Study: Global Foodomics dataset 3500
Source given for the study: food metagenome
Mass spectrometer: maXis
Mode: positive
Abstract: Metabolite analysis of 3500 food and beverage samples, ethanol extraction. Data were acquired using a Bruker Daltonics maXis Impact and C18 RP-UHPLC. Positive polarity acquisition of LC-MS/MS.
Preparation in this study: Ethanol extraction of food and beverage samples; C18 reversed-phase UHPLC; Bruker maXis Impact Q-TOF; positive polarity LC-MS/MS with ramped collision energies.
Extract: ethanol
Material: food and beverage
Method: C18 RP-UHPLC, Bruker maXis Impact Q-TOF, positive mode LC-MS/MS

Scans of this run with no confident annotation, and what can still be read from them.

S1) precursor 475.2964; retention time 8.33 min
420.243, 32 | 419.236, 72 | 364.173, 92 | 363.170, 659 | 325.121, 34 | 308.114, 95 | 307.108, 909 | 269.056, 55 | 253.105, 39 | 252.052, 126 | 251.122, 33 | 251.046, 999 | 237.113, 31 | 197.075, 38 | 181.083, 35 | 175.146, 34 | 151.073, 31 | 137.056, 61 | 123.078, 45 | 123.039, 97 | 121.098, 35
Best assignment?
C28H44O4P+; most likely C28H43O4P as [M+H]+. No structure assigned. Class: Organic phosphoric acids and derivatives. Confidence 0.87.
Fragment ions: 363.170: C20H28O4P+; 307.108: C16H20O4P+; 123.078: C8H11O+
Structure candidates for C28H43O4P [M+H]+, most likely first: bis(2,4-ditert-butylphenyl) hydrogen phosphate, CC(C)(C)c1ccc(OP(=O)(O)Oc2ccc(C(C)(C)C)cc2C(C)(C)C)c(C(C)(C)C)c1 0.30; bis(2,6-ditert-butylphenyl) hydrogen phosphate, CC(C)(C)c1cccc(C(C)(C)C)c1OP(=O)(O)Oc1c(C(C)(C)C)cccc1C(C)(C)C 0.07; CC(C)(C)CC(C)(C)c1ccc(OP(=O)(O)Oc2ccc(C(C)(C)CC(C)(C)C)cc2)cc1 0.04; bis(3,5-ditert-butylphenyl) hydrogen phosphate, CC(C)(C)c1cc(OP(=O)(O)Oc2cc(C(C)(C)C)cc(C(C)(C)C)c2)cc(C(C)(C)C)c1 0.03; none of these 0.56

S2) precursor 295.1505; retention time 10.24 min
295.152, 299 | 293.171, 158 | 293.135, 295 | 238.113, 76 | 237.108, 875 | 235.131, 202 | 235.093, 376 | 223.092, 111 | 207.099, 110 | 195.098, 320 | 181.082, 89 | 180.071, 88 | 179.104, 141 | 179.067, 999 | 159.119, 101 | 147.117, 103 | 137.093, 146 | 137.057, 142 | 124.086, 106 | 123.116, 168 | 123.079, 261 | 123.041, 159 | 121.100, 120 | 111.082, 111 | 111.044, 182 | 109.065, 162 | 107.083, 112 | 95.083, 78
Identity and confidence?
By mass alone: 121.100 C9H13+.

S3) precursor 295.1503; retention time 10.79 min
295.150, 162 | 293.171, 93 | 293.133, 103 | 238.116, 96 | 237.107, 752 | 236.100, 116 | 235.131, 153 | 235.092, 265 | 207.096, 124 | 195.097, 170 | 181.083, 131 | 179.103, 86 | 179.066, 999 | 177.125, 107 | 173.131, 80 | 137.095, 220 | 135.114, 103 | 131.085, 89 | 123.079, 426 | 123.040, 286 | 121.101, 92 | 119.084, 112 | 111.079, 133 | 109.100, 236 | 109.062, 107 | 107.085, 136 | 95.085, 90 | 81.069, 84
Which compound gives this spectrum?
By mass alone: 131.085 C10H11+, 121.101 C9H13+, 109.100 C8H13+, 95.085 C7H11+, 81.069 C6H9+.

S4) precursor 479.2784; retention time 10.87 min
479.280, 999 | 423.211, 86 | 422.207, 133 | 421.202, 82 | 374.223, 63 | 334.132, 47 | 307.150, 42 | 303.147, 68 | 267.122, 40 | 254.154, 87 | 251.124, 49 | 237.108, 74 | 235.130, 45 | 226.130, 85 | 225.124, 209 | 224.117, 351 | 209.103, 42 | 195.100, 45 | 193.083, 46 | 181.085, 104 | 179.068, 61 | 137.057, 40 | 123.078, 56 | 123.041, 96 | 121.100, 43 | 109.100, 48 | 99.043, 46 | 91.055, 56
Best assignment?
Neutral losses: C4H8 to 423.211.

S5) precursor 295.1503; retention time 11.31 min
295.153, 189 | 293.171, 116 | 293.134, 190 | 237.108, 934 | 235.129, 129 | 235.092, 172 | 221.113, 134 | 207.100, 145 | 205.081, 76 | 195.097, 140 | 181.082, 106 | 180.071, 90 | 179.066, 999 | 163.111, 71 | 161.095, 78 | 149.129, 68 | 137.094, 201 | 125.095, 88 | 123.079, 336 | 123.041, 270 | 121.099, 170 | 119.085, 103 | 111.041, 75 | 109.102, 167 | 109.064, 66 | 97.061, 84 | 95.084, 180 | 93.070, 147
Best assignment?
Best ion formula, uncertain: C14H24NaO5+. This scan alone may not settle the call. Confidence 0.67.
Fragment ions: 295.153: C14H24NaO5+ (precursor); 235.129: C12H20NaO3+ loss of C2H4O2; 235.092: C11H16NaO4+ loss of C3H8O; 221.113: C11H18NaO3+ loss of C3H6O2; 207.100: C12H15O3+ loss of C2H9NaO2; 205.081: C10H14NaO3+ loss of C4H10O2; 195.097: C9H16NaO3+; 179.066: C8H12NaO3+; 163.111: C11H15O+; 161.095: C11H13O+; 125.095: C8H13O+; 119.085: C9H11+; 111.041: C4H8NaO2+; 109.102: C8H13+; 109.064: C7H9O+; 97.061: C4H10NaO+; 93.070: C7H9+
Structure candidates for C14H24O5 [M+Na]+, most likely first: 1,2-bis[(4S)-2,2-dimethyl-1,3-dioxolan-4-yl]but-3-en-2-ol, C=CC(O)(CC1COC(C)(C)O1)C1COC(C)(C)O1 0.10; none of these 0.90

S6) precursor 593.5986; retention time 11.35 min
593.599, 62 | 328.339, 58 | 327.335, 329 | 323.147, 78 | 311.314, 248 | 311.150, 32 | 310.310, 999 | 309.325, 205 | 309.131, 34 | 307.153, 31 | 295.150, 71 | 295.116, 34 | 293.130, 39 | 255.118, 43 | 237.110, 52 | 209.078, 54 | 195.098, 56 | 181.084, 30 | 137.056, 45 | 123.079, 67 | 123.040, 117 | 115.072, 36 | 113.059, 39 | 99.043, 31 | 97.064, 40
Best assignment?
Tentatively CCCCCCCCCCCCCCCCCC(=O)NCCNC(=O)CCCCCCCCCCCCCCCCC or a related isomer (C38H76N2O2, [M+H]+). Confidence 0.66.
Fragment ions: 593.599: C38H77N2O2+ (precursor); 327.335: C20H43N2O+; 310.310: C20H40NO+; 309.325: C20H41N2+; 123.079: C8H11O+; 97.064: C6H9O+
Structure candidates for C38H76N2O2 [M+H]+, most likely first: CCCCCCCCCCCCCCCCCC(=O)NCCNC(=O)CCCCCCCCCCCCCCCCC 0.66; N-(2-aminoethyl)-N-octadecanoyloctadecanamide, CCCCCCCCCCCCCCCCCC(=O)N(CCN)C(=O)CCCCCCCCCCCCCCCCC 0.03; CC(C)CCCCCCCCCCCCCCC(=O)NCCNC(=O)CCCCCCCCCCCCCCC(C)C 0.03; none of these 0.28

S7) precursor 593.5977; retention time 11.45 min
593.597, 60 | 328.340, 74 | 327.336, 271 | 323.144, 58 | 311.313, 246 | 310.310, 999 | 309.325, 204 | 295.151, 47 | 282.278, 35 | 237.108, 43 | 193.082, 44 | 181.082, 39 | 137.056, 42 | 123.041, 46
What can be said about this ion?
Likely CCCCCCCCCCCCCCCCCC(=O)NCCNC(=O)CCCCCCCCCCCCCCCCC or a close isomer (C38H76N2O2, [M+H]+). Class: Fatty Acyls. Confidence 0.72.
Fragment ions: 593.597: C38H77N2O2+ (precursor); 327.336: C20H43N2O+; 310.310: C20H40NO+; 309.325: C20H41N2+
Structure candidates for C38H76N2O2 [M+H]+, most likely first: CCCCCCCCCCCCCCCCCC(=O)NCCNC(=O)CCCCCCCCCCCCCCCCC 0.72; none of these 0.28

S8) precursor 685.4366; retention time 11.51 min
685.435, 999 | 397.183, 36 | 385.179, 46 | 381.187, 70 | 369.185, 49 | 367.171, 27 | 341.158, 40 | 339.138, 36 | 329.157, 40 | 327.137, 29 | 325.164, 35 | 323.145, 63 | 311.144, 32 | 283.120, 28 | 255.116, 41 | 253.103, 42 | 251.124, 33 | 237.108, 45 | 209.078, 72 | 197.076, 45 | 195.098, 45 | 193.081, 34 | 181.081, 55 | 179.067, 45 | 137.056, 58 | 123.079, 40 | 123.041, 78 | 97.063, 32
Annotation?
Best ion formula, uncertain: C42H63NaO4P+. This ion alone may not settle the call.

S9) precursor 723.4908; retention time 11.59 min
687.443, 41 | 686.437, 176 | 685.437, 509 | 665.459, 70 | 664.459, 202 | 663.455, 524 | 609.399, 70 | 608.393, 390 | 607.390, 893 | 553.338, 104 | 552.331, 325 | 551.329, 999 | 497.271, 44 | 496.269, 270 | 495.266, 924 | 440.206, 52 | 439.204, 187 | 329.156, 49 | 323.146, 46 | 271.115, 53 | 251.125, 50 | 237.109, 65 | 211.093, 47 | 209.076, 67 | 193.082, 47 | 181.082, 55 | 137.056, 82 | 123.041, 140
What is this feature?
Best ion formula, uncertain: C41H72O8P+. This scan alone may not settle the call. Some main peaks are unassigned, so the spectrum may be mixed.

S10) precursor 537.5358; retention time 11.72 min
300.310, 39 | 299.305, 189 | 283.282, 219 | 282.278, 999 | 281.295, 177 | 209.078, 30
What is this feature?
Tentatively N-[2-(hexadecanoylamino)ethyl]hexadecanamide, CCCCCCCCCCCCCCCC(=O)NCCNC(=O)CCCCCCCCCCCCCCC or a related isomer (C34H68N2O2, [M+H]+). Class: Fatty Acyls. Confidence 0.65.
Fragment ions: 299.305: C18H39N2O+; 282.278: C18H36NO+; 281.295: C18H37N2+
Structure candidates for C34H68N2O2 [M+H]+, most likely first: N-[2-(hexadecanoylamino)ethyl]hexadecanamide, CCCCCCCCCCCCCCCC(=O)NCCNC(=O)CCCCCCCCCCCCCCC 0.65; none of these 0.35

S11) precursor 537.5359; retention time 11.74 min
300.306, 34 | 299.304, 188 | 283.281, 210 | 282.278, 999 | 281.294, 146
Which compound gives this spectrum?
Tentatively N-[2-(hexadecanoylamino)ethyl]hexadecanamide, CCCCCCCCCCCCCCCC(=O)NCCNC(=O)CCCCCCCCCCCCCCC or a related isomer (C34H68N2O2, [M+H]+). Confidence 0.68.
Fragment ions: 299.304: C18H39N2O+; 282.278: C18H36NO+; 281.294: C18H37N2+
Structure candidates for C34H68N2O2 [M+H]+, most likely first: N-[2-(hexadecanoylamino)ethyl]hexadecanamide, CCCCCCCCCCCCCCCC(=O)NCCNC(=O)CCCCCCCCCCCCCCC 0.68; none of these 0.32

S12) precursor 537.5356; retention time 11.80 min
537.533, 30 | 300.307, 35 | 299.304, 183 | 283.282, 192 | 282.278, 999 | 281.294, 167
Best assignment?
Tentatively N-[2-(hexadecanoylamino)ethyl]hexadecanamide, CCCCCCCCCCCCCCCC(=O)NCCNC(=O)CCCCCCCCCCCCCCC or a related isomer (C34H68N2O2, [M+H]+). Confidence 0.68.
Fragment ions: 537.533: C34H69N2O2+ (precursor); 299.304: C18H39N2O+; 282.278: C18H36NO+; 281.294: C18H37N2+
Structure candidates for C34H68N2O2 [M+H]+, most likely first: N-[2-(hexadecanoylamino)ethyl]hexadecanamide, CCCCCCCCCCCCCCCC(=O)NCCNC(=O)CCCCCCCCCCCCCCC 0.68; none of these 0.32

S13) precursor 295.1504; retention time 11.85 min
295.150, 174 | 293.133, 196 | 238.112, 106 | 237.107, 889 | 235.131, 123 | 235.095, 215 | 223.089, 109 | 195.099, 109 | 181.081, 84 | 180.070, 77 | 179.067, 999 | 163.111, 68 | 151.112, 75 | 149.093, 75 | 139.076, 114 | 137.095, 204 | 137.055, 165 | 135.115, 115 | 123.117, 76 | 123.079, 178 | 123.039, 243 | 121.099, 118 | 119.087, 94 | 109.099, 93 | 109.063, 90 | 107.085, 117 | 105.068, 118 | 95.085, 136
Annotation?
Best ion formula, uncertain: C14H24NaO5+. This scan alone may not settle the call. Confidence 0.76.
Fragment ions: 295.150: C14H24NaO5+ (precursor); 235.095: C11H16NaO4+ loss of C3H8O; 179.067: C8H12NaO3+; 163.111: C11H15O+; 149.093: C8H14NaO+; 137.095: C9H13O+; 123.117: C9H15+; 123.079: C8H11O+; 107.085: C8H11+; 95.085: C7H11+
Structure candidates for C14H24O5 [M+Na]+, most likely first: 1,2-bis[(4S)-2,2-dimethyl-1,3-dioxolan-4-yl]but-3-en-2-ol, C=CC(O)(CC1COC(C)(C)O1)C1COC(C)(C)O1 0.12; none of these 0.88

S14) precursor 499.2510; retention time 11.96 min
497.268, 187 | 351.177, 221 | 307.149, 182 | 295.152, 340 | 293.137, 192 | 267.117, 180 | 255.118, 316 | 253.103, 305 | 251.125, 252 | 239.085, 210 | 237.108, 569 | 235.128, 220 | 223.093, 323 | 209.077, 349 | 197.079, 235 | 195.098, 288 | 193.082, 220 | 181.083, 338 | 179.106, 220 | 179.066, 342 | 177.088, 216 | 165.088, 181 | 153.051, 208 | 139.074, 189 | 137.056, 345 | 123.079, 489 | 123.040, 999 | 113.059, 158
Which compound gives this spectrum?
Formula candidates: C23H40NaO10+, score 0.11.

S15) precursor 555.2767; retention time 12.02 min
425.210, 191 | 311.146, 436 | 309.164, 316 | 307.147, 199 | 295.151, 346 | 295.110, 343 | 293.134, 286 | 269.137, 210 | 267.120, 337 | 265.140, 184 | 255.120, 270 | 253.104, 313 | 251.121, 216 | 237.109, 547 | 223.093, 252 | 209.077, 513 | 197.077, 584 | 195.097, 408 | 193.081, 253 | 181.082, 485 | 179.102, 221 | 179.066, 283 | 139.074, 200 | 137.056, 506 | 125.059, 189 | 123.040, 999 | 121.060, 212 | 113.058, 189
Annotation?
Formula candidates: C26H44NaO11+, score 0.13.

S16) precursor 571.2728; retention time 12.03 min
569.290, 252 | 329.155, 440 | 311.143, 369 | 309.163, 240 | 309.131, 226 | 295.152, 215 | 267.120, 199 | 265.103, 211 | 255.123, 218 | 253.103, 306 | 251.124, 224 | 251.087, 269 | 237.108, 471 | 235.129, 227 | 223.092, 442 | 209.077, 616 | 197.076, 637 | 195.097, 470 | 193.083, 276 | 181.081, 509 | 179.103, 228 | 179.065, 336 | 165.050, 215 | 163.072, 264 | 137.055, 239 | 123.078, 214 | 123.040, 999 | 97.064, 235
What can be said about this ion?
Best ion formula, uncertain: C34H39N2O6+. The call may need more than this one scan. Confidence 0.59.
Fragment ions: 311.143: C23H19O+; 309.163: C24H21+; 309.131: C16H21O6+; 295.152: C16H23O5+; 267.120: C14H19O5+; 265.103: C14H17O5+; 253.103: C13H17O5+; 251.087: C13H15O5+; 235.129: C9H19N2O5+; 223.092: C7H15N2O6+; 197.076: C5H13N2O6+; 195.097: C6H15N2O5+; 179.065: C5H11N2O5+; 165.050: C4H9N2O5+; 137.055: C3H9N2O4+; 123.078: C8H11O+; 97.064: C6H9O+
Structure candidates for C17H19NO3 [2M+H]+, most likely first: Piperine, O=C(C=CC=Cc1ccc2c(c1)OCO2)N1CCCCC1 0.30; none of these 0.70

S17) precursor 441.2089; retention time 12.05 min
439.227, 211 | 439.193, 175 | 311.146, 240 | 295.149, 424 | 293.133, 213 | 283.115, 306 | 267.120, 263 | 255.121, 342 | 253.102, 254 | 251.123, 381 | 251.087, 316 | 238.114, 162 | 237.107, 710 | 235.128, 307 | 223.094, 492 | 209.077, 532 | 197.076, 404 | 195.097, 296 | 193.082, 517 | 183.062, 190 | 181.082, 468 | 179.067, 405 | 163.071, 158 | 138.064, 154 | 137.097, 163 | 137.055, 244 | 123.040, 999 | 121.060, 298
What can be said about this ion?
Formula candidates: C20H34NaO9+, score 0.14. Neutral losses: C6H10O4 to 295.149.

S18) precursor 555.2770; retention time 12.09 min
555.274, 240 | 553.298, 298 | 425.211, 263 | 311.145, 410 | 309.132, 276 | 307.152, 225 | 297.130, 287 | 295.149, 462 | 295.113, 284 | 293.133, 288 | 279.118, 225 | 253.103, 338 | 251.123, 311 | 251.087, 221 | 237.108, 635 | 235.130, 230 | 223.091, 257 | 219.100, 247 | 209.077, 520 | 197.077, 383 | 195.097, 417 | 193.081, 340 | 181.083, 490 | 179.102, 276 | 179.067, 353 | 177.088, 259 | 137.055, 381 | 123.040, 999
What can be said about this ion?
Formula candidates: C26H44NaO11+, score 0.10.

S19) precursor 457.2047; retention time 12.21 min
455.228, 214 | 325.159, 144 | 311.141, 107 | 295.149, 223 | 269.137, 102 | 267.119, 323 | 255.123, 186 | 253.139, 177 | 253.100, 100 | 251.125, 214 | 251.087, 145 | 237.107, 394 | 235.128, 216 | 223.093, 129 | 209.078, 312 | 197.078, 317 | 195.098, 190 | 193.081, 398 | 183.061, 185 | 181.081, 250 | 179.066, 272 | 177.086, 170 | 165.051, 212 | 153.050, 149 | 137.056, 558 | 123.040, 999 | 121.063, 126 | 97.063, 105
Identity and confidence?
C20H34NaO10+; most likely C20H34O10 as [M+Na]+. No structure assigned. Confidence 0.83.
Fragment ions: 325.159: C15H26NaO6+; 311.141: C14H24NaO6+; 295.149: C14H24NaO5+; 269.137: C14H21O5+; 255.123: C13H19O5+; 253.139: C12H22NaO4+; 253.100: C11H18NaO5+; 251.087: C11H16NaO5+; 235.128: C12H20NaO3+; 183.061: C7H12NaO4+; 179.066: C8H12NaO3+; 177.086: C9H14NaO2+; 165.051: C7H10NaO3+; 153.050: C6H10NaO3+; 137.056: C6H10NaO2+; 97.063: C6H9O+
